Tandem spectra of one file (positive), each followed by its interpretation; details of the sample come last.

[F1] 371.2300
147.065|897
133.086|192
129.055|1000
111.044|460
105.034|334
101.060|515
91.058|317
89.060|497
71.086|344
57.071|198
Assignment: By mass alone: 133.086 C6H13O3+, 129.055 C6H9O3+, 111.044 C6H7O2+, 101.060 C5H9O2+, 89.060 C4H9O2+, 71.086 C5H11+. No formula scored well. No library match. RT 12.7 min.

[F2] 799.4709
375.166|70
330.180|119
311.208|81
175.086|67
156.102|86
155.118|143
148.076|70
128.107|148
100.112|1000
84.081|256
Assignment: Ion C40H63N8O9+, likely [M+H]+ of C40H62N8O9; structure open. Class: Carboxylic acids and derivatives. (p = 0.73). RT 12.9 min.
Fragment ions: 375.166: C17H27O9+; 311.208: C14H31O7+; 175.086: C10H11N2O+; 156.102: C8H14NO2+; 155.118: C8H15N2O+; 148.076: C9H10NO+; 128.107: C7H14NO+; 100.112: C6H14N+; 84.081: C5H10N+
Candidates for C40H62N8O9 [M+H]+, with the chance of each: CCC(C)C(NC(=O)NC1CCCCNC(=O)C(Cc2c[nH]c3ccc(O)cc23)NC(=O)C(CC(C)C)N(C)C(=O)C(CC(C)C)NC(=O)C(C)NC1=O)C(=O)O (in silico) 0.08; CC(C)CC(NC(=O)NC1CCCCNC(=O)C(Cc2c[nH]c3ccc(O)cc23)NC(=O)C(CC(C)C)N(C)C(=O)C(CC(C)C)NC(=O)C(C)NC1=O)C(=O)O (in silico) 0.03; other 0.89

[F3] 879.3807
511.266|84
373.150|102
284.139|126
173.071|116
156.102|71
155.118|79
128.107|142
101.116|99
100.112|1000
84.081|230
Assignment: By mass alone: 128.107 C7H14NO+, 100.112 C6H14N+, 84.081 C5H10N+. No formula scored well. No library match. RT 13.3 min.

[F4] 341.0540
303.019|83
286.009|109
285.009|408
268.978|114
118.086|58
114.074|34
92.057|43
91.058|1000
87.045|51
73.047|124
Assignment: By mass alone: 118.086 C5H12NO2+, 87.045 C4H7O2+. No formula scored well. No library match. RT 13.3 min.

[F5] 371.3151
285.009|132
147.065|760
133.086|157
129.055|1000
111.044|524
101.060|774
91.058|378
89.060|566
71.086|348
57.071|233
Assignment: Likely Di(2-ethylhexyl) adipate, CCCCC(CC)COC(=O)CCCCC(=O)OCC(CC)CCCC or a close isomer (C22H42O4, [M+H]+). Class: Fatty Acyls. (p = 0.83). RT 13.3 min.
Fragment ions: 147.065: C6H11O4+; 129.055: C6H9O3+; 111.044: C6H7O2+; 101.060: C5H9O2+; 71.086: C5H11+; 57.071: C4H9+
Candidates for C22H42O4 [M+H]+, with the chance of each: Di(2-ethylhexyl) adipate, CCCCC(CC)COC(=O)CCCCC(=O)OCC(CC)CCCC 0.42; other 0.58

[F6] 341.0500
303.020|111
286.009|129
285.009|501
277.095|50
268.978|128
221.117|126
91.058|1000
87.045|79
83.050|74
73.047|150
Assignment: Reads as metal adduct ion. This scan alone may not settle the call. (p = 0.95). RT 13.5 min.

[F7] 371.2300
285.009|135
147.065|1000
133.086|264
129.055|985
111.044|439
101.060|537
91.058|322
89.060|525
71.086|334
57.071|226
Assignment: By mass alone: 129.055 C6H9O3+, 111.044 C6H7O2+, 101.060 C5H9O2+, 89.060 C4H9O2+, 71.086 C5H11+. No formula scored well. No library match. RT 13.5 min.

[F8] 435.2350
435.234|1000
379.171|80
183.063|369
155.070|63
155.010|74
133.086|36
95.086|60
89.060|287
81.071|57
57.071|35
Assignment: By mass alone: 95.086 C7H11+, 89.060 C4H9O2+, 81.071 C6H9+, 57.071 C4H9+. No formula scored well. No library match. RT 13.6 min.

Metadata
Species: Theonella swinhoei
MS platform: Q Exactive
Preparation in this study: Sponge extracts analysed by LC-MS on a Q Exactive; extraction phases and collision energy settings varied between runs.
Study: Theonella swinhoei (white chemotype)
